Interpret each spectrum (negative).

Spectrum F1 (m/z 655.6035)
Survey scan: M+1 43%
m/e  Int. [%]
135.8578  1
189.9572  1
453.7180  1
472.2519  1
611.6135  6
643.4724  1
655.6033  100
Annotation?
Reads as inorganic or metal-containing ion. A better scan would help confirm this. Retention time: 25.8 min. Energy setting: 21.5.

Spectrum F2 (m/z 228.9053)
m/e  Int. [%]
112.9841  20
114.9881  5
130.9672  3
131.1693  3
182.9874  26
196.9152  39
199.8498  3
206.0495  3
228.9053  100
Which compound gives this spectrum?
Reads as inorganic or metal-containing ion. Retention time: 25.8 min. Energy setting: 21.5.

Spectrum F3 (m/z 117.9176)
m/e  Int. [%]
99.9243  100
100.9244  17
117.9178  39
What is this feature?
Reads as inorganic or metal-containing ion. A better scan would help confirm this. The spectrum may be mixed. Retention time: 25.8 min. Energy setting: 21.5.

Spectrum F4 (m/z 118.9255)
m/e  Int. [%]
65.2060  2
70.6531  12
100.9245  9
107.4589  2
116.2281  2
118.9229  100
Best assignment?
Reads as inorganic or metal-containing ion. A better scan would help confirm this. The spectrum may be mixed. Retention time: 25.8 min. Energy setting: 21.5.

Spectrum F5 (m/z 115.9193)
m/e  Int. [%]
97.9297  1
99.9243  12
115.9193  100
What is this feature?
Reads as inorganic or metal-containing ion. A better scan would help confirm this. Retention time: 25.8 min. Energy setting: 21.5.

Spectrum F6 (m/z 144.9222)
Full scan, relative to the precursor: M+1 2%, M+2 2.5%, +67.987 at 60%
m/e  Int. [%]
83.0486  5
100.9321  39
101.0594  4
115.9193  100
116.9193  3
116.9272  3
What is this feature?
Reads as inorganic or metal-containing ion. Retention time: 25.8 min. Energy setting: 21.5.

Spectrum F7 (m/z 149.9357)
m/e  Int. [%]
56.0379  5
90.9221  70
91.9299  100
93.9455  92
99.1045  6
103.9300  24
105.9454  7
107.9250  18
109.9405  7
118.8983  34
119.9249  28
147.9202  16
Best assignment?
Reads as inorganic or metal-containing ion. Retention time: 25.8 min. Energy setting: 21.5.

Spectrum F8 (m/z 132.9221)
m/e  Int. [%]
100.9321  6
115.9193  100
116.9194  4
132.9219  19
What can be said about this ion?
Reads as inorganic or metal-containing ion. A better scan would help confirm this. Retention time: 25.8 min. Energy setting: 21.5.

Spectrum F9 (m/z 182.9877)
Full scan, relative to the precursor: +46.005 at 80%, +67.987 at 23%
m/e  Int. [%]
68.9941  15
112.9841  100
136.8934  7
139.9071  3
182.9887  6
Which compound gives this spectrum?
Reads as inorganic or metal-containing ion. A better scan would help confirm this. Retention time: 25.8 min. Energy setting: 21.5.

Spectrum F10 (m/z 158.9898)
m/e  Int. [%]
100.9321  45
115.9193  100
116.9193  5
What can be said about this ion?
Reads as inorganic or metal-containing ion. The spectrum may be mixed. Retention time: 25.8 min. Energy setting: 21.5.

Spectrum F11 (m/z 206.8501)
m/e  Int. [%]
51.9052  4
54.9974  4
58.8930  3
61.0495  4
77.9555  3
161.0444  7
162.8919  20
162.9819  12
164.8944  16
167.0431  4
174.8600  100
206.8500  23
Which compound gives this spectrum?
Reads as inorganic or metal-containing ion. The spectrum may be mixed. Retention time: 25.8 min. Energy setting: 21.5.

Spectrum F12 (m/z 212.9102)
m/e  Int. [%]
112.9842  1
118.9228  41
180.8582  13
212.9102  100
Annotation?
Reads as inorganic or metal-containing ion. Retention time: 25.8 min. Energy setting: 21.5.

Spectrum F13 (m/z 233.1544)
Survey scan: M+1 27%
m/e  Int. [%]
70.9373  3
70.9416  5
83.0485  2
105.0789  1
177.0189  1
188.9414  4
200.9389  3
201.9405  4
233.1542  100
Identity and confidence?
Reads as inorganic or metal-containing ion. A better scan would help confirm this. Retention time: 25.8 min. Energy setting: 21.5.

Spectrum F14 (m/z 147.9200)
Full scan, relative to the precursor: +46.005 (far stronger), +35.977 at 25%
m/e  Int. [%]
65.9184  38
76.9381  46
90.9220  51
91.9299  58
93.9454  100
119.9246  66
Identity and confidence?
Reads as inorganic or metal-containing ion. Retention time: 25.8 min. Energy setting: 21.5.

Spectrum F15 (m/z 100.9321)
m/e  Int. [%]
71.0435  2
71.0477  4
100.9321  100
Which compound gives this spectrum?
Reads as inorganic or metal-containing ion. A better scan would help confirm this. Retention time: 25.8 min. Energy setting: 21.5.

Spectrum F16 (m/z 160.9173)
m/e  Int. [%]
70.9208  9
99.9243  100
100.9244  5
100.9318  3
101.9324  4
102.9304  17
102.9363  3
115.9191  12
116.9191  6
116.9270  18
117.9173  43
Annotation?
Reads as inorganic or metal-containing ion. The spectrum may be mixed. Retention time: 25.8 min. Energy setting: 21.5.

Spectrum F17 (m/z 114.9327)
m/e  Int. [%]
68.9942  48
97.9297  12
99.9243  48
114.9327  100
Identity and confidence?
Reads as inorganic or metal-containing ion. A better scan would help confirm this. The spectrum may be mixed. Retention time: 25.8 min. Energy setting: 21.5.

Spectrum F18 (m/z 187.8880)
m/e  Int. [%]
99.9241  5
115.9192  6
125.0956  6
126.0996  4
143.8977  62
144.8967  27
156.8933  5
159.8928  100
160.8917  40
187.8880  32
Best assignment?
Reads as inorganic or metal-containing ion. Retention time: 25.8 min. Energy setting: 21.5.

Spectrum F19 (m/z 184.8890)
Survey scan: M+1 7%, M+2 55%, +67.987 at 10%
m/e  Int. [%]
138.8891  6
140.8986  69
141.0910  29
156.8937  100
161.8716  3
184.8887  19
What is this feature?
Losses from the precursor: CO to 156.8937, CO2 to 140.8986. Retention time: 25.8 min. Energy setting: 21.5.

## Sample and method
Organism: Solanum lycopersicum
Acquired on: Thermo Q Exactive Plus Orbitrap
Study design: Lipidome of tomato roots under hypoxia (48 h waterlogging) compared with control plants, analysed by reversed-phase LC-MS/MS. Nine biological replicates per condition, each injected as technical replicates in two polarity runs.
Material: roots
Extract: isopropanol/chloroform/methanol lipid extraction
Treatment: control (no waterlogging)
Method: C30 reversed phase, negative mode
Strain: Moneymaker
Title: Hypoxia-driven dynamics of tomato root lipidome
